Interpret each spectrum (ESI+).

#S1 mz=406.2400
mz:55.0551; relInt:97; assignment:C4H7+
mz:67.0545; relInt:191; assignment:C5H7+
mz:79.0550; relInt:88; assignment:C6H7+
mz:81.0700; relInt:190; assignment:C6H9+
mz:83.0863; relInt:90; assignment:C6H11+
mz:93.0707; relInt:112; assignment:C7H9+
mz:95.0500; relInt:88; assignment:C6H7O+
mz:95.0855; relInt:162; assignment:C7H11+
mz:97.1012; relInt:316; assignment:C7H13+
mz:99.0451; relInt:121; assignment:C5H7O2+
mz:99.0815; relInt:85; assignment:C6H11O+
mz:107.0854; relInt:178; assignment:C8H11+
mz:109.0658; relInt:87; assignment:C7H9O+
mz:109.1011; relInt:336; assignment:C8H13+
mz:119.0868; relInt:108; assignment:C9H11+
mz:121.1024; relInt:113; assignment:C9H13+
mz:125.0961; relInt:440
mz:135.0822; relInt:98
mz:137.0962; relInt:160; assignment:C9H13O+
mz:153.0910; relInt:136; assignment:C9H13O2+
mz:155.1065; relInt:376; assignment:C9H15O2+
mz:171.1014; relInt:221; assignment:C9H15O3+
mz:173.1174; relInt:576; assignment:C9H17O3+
mz:174.1236; relInt:108
mz:189.1121; relInt:999; assignment:C9H17O4+
mz:190.1185; relInt:90
mz:371.2491; relInt:101
mz:406.2344; relInt:109
Best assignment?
Ion formula probably C19H36NO8+. A better scan would help confirm this. Eluted at 237 s.
Structure candidates for C19H32O8 [M+NH4]+, most likely first: 9-(8-carboxyoctanoyloxymethoxy)-9-oxononanoic acid, O=C(O)CCCCCCCC(=O)OCOC(=O)CCCCCCCC(=O)O: 0.13 | other: 0.87

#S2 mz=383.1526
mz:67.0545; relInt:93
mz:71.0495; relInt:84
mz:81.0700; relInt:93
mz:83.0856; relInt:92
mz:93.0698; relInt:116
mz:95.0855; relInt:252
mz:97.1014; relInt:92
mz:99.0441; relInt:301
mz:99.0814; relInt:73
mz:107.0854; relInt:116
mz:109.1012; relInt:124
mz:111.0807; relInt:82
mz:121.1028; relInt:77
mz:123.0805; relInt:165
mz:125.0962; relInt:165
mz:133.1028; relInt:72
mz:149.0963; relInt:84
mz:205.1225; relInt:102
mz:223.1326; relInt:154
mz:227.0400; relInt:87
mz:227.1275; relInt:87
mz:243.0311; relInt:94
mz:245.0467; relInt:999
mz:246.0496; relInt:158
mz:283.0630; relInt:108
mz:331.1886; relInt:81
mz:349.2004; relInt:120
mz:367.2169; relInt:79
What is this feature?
Fragments with one fitting formula: 109.1012 C8H13+, 97.1014 C7H13+, 95.0855 C7H11+, 93.0698 C7H9+, 83.0856 C6H11+, 81.0700 C6H9+, 67.0545 C5H7+. Ranked ion formulas (unconfirmed): C20H23N4O2S+, score 0.21. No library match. Eluted at 239 s.

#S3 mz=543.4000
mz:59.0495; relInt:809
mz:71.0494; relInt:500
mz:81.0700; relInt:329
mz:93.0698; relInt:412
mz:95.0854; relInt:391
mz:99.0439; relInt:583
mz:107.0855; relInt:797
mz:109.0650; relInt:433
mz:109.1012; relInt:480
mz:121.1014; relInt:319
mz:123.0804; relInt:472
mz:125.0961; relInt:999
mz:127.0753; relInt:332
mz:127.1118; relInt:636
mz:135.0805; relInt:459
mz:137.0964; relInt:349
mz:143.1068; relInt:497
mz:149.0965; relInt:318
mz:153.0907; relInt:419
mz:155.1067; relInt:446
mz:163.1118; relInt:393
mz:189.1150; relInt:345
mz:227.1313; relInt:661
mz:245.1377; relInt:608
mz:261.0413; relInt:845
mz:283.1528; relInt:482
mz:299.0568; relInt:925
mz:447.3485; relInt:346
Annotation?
Fragments with one fitting formula: 121.1014 C9H13+, 109.1012 C8H13+, 107.0855 C8H11+, 93.0698 C7H9+, 81.0700 C6H9+, 59.0495 C3H7O+. Formula: undetermined. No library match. Eluted at 240 s.

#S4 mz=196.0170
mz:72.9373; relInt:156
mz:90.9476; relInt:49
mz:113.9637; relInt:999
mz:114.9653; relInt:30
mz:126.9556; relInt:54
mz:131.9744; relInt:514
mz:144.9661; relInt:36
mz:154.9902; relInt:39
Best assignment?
Reads as inorganic or metal-containing ion. Eluted at 242 s.

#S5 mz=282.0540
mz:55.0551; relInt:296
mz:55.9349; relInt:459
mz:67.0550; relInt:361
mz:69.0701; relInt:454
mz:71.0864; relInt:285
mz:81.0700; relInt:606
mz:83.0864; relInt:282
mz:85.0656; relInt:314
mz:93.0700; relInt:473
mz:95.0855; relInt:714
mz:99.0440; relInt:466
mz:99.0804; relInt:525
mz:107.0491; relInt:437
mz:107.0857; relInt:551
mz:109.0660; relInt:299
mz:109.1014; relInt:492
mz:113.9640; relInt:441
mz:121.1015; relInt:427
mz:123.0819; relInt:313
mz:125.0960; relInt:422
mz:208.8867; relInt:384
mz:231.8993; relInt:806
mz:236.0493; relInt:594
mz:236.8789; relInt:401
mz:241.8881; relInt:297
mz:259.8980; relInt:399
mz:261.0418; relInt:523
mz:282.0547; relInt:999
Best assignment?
Losses from the precursor: CH2O2 to 236.0493. Fragments with one fitting formula: 109.0660 C7H9O+, 107.0857 C8H11+, 95.0855 C7H11+, 93.0700 C7H9+, 81.0700 C6H9+, 71.0864 C5H11+, 69.0701 C5H9+, 67.0550 C5H7+, 55.0551 C4H7+. Formula: undetermined. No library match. Eluted at 242 s.

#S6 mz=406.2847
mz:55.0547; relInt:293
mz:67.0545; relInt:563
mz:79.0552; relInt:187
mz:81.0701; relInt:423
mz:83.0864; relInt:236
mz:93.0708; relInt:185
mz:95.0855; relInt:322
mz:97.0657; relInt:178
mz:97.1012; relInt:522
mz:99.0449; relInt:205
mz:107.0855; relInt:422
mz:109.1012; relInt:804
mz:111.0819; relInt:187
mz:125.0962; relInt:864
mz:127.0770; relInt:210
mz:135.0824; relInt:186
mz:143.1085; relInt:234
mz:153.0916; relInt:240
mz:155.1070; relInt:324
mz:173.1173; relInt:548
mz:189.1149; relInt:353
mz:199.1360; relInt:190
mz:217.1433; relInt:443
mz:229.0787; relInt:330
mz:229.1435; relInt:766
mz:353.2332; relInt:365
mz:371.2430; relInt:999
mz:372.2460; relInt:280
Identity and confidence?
Fragments with one fitting formula: 111.0819 C7H11O+, 109.1012 C8H13+, 107.0855 C8H11+, 97.1012 C7H13+, 95.0855 C7H11+, 93.0708 C7H9+, 83.0864 C6H11+, 81.0701 C6H9+, 79.0552 C6H7+, 67.0545 C5H7+, 55.0547 C4H7+. Formula: undetermined. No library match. Eluted at 243 s.

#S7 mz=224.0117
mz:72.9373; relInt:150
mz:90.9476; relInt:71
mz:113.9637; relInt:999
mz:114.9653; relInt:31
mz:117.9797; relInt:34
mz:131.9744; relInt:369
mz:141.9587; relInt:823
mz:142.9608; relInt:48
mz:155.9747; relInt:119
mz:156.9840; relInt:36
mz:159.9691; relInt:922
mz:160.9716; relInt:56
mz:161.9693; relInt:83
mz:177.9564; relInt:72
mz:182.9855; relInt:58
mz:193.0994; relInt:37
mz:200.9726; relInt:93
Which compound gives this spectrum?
Reads as inorganic or metal-containing ion. Eluted at 245 s.

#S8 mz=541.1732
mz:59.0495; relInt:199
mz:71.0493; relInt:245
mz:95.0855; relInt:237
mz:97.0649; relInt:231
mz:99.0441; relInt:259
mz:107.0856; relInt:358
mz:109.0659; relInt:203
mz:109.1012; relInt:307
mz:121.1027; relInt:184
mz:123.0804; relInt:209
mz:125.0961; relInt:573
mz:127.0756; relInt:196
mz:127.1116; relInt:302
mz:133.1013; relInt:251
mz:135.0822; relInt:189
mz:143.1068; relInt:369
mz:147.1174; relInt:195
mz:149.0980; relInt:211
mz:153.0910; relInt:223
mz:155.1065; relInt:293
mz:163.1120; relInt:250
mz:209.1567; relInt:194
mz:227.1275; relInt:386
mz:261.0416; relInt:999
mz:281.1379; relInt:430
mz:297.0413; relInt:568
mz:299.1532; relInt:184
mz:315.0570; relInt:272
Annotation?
Fragments with one fitting formula: 147.1174 C11H15+, 133.1013 C10H13+, 109.1012 C8H13+, 109.0659 C7H9O+, 107.0856 C8H11+, 95.0855 C7H11+, 59.0495 C3H7O+. Ranked ion formulas (unconfirmed): C21H33O16+, score 0.24. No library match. Eluted at 249 s.

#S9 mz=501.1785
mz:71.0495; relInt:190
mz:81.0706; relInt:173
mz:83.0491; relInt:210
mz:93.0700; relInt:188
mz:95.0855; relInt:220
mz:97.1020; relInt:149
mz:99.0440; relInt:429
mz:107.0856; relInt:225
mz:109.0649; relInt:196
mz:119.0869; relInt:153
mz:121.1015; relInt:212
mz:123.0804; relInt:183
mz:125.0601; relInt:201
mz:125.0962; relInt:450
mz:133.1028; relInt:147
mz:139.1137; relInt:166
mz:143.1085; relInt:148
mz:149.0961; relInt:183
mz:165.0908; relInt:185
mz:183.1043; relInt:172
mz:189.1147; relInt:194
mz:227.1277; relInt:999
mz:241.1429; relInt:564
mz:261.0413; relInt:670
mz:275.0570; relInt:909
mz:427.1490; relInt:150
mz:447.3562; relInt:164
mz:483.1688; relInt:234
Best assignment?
Losses from the precursor: H2O to 483.1688. Fragments with one fitting formula: 121.1015 C9H13+, 107.0856 C8H11+, 97.1020 C7H13+, 95.0855 C7H11+, 93.0700 C7H9+, 81.0706 C6H9+. Ranked ion formulas (unconfirmed): C26H29O10+, score 0.28; C32H25N2O4+, score 0.09. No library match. Eluted at 250 s.

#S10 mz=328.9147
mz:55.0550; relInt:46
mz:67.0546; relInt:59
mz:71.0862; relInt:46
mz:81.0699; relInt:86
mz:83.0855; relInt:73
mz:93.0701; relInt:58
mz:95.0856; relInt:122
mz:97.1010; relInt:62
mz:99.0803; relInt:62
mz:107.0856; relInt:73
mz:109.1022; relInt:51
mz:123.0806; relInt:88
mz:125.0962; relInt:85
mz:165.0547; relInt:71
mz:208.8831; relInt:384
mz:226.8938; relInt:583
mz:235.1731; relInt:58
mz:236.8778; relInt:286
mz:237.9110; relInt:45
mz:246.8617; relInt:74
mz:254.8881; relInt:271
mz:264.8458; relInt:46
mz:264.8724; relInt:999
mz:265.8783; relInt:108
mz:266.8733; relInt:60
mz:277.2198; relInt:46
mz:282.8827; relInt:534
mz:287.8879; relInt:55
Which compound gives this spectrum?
Reads as inorganic or metal-containing ion. Eluted at 251 s.

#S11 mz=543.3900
mz:59.0495; relInt:564; assignment:C3H7O+
mz:71.0494; relInt:574; assignment:C4H7O+
mz:81.0698; relInt:456; assignment:C6H9+
mz:83.0500; relInt:358; assignment:C5H7O+
mz:85.0648; relInt:408; assignment:C5H9O+
mz:93.0702; relInt:483; assignment:C7H9+
mz:95.0499; relInt:345; assignment:C6H7O+
mz:95.0856; relInt:444; assignment:C7H11+
mz:99.0440; relInt:736; assignment:C5H7O2+
mz:105.0700; relInt:369; assignment:C8H9+
mz:107.0854; relInt:960; assignment:C8H11+
mz:109.0648; relInt:450; assignment:C7H9O+
mz:109.1009; relInt:518; assignment:C8H13+
mz:121.1012; relInt:414; assignment:C9H13+
mz:123.0807; relInt:499
mz:125.0962; relInt:999
mz:127.0756; relInt:434; assignment:C7H11O2+
mz:127.1121; relInt:824; assignment:C8H15O+
mz:133.1031; relInt:346
mz:135.0806; relInt:372; assignment:C9H11O+
mz:143.1069; relInt:520; assignment:C8H15O2+
mz:149.0959; relInt:573; assignment:C10H13O+
mz:153.0910; relInt:433; assignment:C9H13O2+
mz:155.1068; relInt:570; assignment:C9H15O2+
mz:163.1117; relInt:665; assignment:C11H15O+
mz:165.1280; relInt:422; assignment:C11H17O+
mz:193.1590; relInt:542; assignment:C13H21O+
mz:447.3480; relInt:370; assignment:C28H47O4+ (loss of C2H8O4)
What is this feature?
Ion formula probably C30H55O8+. Eluted at 253 s.
Structure candidates for C30H54O8 [M+H]+, most likely first: CC(C)(O)C1CCC(C)(C2CCC(C)(C(O)CCC(O)C3(C)CCC(C4(C)CCC(C(C)(C)O)O4)O3)O2)O1: 0.07 | CC(C)(O)C1CCC(C)(C(O)CCC(C)(O)C2CCC3OC(C4(C)CCC(C(C)(C)O)O4)CCC3(C)O2)O1 (in silico): 0.07 | other: 0.86

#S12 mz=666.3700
mz:67.0551; relInt:243; assignment:C5H7+
mz:81.0705; relInt:207; assignment:C6H9+
mz:83.0865; relInt:288; assignment:C6H11+
mz:91.0580; relInt:115
mz:93.0705; relInt:107; assignment:C7H9+
mz:95.0863; relInt:138; assignment:C7H11+
mz:97.1012; relInt:403; assignment:C7H13+
mz:107.0866; relInt:270; assignment:C8H11+
mz:111.0816; relInt:284; assignment:C7H11O+
mz:121.0663; relInt:92; assignment:C8H9O+
mz:121.1019; relInt:172; assignment:C9H13+
mz:123.0815; relInt:117
mz:125.0978; relInt:687
mz:135.0813; relInt:182; assignment:C9H11O+
mz:149.0982; relInt:238
mz:167.0570; relInt:97
mz:171.1035; relInt:96
mz:175.0992; relInt:283
mz:189.1126; relInt:501; assignment:C9H17O4+
mz:191.0714; relInt:195; assignment:C11H11O3+
mz:213.1151; relInt:443
mz:227.1278; relInt:999; assignment:C12H19O4+
mz:228.1330; relInt:131
mz:231.1249; relInt:104
mz:245.1420; relInt:293
mz:359.0360; relInt:260
mz:401.2227; relInt:119
mz:415.2395; relInt:96
Identity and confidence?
Ion formula probably C31H56NO14+. Eluted at 254 s.

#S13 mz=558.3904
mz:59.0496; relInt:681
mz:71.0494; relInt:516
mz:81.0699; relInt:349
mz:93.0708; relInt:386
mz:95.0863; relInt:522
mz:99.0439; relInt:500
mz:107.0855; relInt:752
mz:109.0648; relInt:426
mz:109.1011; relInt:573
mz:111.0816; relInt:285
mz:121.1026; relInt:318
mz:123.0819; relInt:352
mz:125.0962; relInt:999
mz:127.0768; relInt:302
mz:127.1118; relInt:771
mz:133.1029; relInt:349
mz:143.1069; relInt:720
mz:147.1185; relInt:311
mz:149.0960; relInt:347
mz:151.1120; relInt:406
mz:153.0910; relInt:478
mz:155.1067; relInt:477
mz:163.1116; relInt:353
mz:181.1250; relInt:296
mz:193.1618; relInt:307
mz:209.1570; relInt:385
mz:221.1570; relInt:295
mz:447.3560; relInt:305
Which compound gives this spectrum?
Fragments with one fitting formula: 127.0768 C7H11O2+, 121.1026 C9H13+, 111.0816 C7H11O+, 109.1011 C8H13+, 107.0855 C8H11+, 95.0863 C7H11+, 93.0708 C7H9+, 81.0699 C6H9+, 59.0496 C3H7O+. Formula: undetermined. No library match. Eluted at 254 s.

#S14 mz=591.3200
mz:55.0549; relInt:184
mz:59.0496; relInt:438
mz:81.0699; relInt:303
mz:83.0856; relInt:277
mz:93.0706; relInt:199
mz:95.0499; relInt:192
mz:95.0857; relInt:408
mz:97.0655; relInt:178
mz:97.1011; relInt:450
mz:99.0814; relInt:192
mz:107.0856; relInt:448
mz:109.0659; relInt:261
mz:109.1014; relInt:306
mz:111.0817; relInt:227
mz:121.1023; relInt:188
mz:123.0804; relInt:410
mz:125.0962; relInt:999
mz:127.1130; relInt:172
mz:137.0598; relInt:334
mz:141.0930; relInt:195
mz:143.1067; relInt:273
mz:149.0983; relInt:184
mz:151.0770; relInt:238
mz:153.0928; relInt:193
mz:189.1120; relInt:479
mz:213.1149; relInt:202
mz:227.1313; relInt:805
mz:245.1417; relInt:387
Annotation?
Fragments with one fitting formula: 127.1130 C8H15O+, 121.1023 C9H13+, 111.0817 C7H11O+, 109.1014 C8H13+, 109.0659 C7H9O+, 107.0856 C8H11+, 97.1011 C7H13+, 95.0857 C7H11+, 93.0706 C7H9+, 83.0856 C6H11+, 81.0699 C6H9+, 59.0496 C3H7O+, 55.0549 C4H7+. Formula: undetermined. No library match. Eluted at 260 s.

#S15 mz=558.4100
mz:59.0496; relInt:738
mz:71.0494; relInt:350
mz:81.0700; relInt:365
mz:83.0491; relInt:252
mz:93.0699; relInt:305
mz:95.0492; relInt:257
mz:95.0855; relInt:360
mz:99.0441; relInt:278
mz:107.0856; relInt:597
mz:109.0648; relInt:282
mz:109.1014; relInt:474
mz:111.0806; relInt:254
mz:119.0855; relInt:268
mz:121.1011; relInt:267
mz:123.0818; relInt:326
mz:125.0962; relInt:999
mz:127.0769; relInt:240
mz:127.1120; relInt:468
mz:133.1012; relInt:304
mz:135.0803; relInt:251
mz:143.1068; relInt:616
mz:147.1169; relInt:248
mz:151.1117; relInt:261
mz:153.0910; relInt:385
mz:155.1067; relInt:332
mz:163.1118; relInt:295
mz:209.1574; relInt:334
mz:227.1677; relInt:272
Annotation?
Fragments with one fitting formula: 147.1169 C11H15+, 133.1012 C10H13+, 121.1011 C9H13+, 119.0855 C9H11+, 109.1014 C8H13+, 107.0856 C8H11+, 95.0855 C7H11+, 93.0699 C7H9+, 81.0700 C6H9+, 59.0496 C3H7O+. Formula: undetermined. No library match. Eluted at 260 s.

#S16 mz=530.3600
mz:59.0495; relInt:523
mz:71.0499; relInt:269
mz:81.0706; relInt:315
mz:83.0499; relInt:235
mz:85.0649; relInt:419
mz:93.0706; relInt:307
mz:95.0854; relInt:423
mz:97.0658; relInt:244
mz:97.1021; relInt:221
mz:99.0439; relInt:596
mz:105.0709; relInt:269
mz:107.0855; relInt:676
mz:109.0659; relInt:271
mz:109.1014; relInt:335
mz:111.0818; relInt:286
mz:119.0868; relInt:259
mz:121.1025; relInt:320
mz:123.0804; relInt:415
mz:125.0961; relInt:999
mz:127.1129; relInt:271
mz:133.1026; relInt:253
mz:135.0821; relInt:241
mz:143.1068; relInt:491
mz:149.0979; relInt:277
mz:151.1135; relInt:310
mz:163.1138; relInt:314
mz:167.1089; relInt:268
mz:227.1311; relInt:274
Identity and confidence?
Fragments with one fitting formula: 127.1129 C8H15O+, 121.1025 C9H13+, 111.0818 C7H11O+, 109.1014 C8H13+, 109.0659 C7H9O+, 107.0855 C8H11+, 97.1021 C7H13+, 97.0658 C6H9O+, 93.0706 C7H9+, 81.0706 C6H9+, 59.0495 C3H7O+. Formula: undetermined. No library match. Eluted at 262 s.

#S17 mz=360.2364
mz:55.0547; relInt:539; assignment:C4H7+
mz:67.0551; relInt:484; assignment:C5H7+
mz:71.0857; relInt:583; assignment:C5H11+
mz:81.0699; relInt:755; assignment:C6H9+
mz:83.0499; relInt:378; assignment:C5H7O+
mz:83.0864; relInt:380; assignment:C6H11+
mz:93.0699; relInt:568; assignment:C7H9+
mz:95.0854; relInt:999; assignment:C7H11+
mz:97.1012; relInt:610; assignment:C7H13+
mz:99.0804; relInt:800; assignment:C6H11O+
mz:107.0855; relInt:765; assignment:C8H11+
mz:109.0649; relInt:535; assignment:C7H9O+
mz:109.1010; relInt:513; assignment:C8H13+
mz:121.1025; relInt:489; assignment:C9H13+
mz:125.0961; relInt:962
mz:133.1028; relInt:401
mz:135.1186; relInt:474
mz:137.0977; relInt:387
mz:141.0913; relInt:538; assignment:C8H13O2+
mz:153.0914; relInt:519; assignment:C9H13O2+
mz:155.1066; relInt:636; assignment:C9H15O2+
mz:167.1089; relInt:419
mz:181.1223; relInt:501; assignment:C11H17O2+
mz:189.1146; relInt:620
mz:209.1199; relInt:415
mz:261.1846; relInt:577; assignment:C17H25O2+ (loss of CH9NO4)
mz:279.1994; relInt:953
mz:307.1946; relInt:473
What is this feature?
Ion formula probably C18H34NO6+. Eluted at 263 s.

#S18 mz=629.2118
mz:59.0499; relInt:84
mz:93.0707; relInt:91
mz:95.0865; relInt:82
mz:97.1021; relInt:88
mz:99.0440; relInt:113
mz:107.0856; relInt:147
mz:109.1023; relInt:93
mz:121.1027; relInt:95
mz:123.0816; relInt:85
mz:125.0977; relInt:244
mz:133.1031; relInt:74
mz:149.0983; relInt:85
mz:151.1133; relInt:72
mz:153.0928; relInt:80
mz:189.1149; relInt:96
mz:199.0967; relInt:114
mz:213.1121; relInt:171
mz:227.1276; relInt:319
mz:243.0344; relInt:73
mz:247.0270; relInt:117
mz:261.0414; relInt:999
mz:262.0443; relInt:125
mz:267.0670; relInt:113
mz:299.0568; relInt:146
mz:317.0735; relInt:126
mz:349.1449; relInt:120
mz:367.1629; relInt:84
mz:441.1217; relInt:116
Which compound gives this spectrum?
Fragments with one fitting formula: 109.1023 C8H13+, 107.0856 C8H11+, 97.1021 C7H13+, 95.0865 C7H11+, 93.0707 C7H9+, 59.0499 C3H7O+. Formula: undetermined. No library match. Eluted at 269 s.

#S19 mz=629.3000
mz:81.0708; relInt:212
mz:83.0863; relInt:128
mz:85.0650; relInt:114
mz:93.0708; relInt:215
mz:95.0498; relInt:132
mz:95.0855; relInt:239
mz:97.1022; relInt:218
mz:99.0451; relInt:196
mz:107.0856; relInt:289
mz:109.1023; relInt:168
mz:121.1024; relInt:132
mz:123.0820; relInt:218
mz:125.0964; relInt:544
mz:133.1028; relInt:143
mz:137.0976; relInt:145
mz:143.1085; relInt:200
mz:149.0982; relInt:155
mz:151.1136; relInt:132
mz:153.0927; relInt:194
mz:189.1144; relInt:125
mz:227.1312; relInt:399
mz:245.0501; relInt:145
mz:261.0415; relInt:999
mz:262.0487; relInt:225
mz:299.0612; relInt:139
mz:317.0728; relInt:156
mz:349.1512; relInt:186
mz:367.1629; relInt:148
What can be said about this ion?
Fragments with one fitting formula: 137.0976 C9H13O+, 121.1024 C9H13+, 109.1023 C8H13+, 107.0856 C8H11+, 99.0451 C5H7O2+, 97.1022 C7H13+, 95.0855 C7H11+, 93.0708 C7H9+, 83.0863 C6H11+, 81.0708 C6H9+. Formula: undetermined. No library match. Eluted at 271 s.

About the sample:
Sample origin: Homo sapiens
Instrument: Q Exactive
Preparation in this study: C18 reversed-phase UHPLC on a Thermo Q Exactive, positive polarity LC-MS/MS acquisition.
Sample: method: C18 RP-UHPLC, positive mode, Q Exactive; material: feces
Data set: ONR HumanStudy
Accession: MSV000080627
